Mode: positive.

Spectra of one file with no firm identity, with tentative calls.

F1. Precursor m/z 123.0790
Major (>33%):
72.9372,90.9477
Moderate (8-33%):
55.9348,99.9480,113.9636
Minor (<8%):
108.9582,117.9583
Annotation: Tentative composition C8H11O+. Much of the strong signal is not assigned to this ion.

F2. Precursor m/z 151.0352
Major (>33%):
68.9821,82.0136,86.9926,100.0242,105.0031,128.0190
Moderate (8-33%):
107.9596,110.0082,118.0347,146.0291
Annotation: Probably not a sample metabolite as such: magnesium adduct ion, MgC5H7N2O2+.

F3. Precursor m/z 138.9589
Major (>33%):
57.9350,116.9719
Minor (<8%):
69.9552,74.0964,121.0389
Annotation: Likely inorganic or metal-containing ion.

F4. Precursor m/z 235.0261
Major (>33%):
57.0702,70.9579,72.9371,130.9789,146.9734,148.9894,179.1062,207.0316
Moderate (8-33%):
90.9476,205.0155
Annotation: Losses from the precursor: CO to 207.0316, CH2O to 205.0155. By mass alone: 57.0702 C4H9+. No confident formula. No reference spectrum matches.

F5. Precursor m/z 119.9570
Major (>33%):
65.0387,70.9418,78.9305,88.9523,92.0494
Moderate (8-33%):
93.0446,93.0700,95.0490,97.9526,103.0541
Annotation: No confident formula. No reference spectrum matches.

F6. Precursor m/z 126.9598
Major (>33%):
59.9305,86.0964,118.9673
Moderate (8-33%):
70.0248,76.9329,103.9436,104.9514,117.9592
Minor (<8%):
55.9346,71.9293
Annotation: Likely inorganic or metal-containing ion.

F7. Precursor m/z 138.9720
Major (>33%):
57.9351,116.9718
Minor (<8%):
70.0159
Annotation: Likely inorganic or metal-containing ion.

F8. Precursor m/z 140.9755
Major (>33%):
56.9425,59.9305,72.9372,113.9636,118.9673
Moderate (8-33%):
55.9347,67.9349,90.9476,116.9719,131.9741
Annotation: Likely inorganic or metal-containing ion.
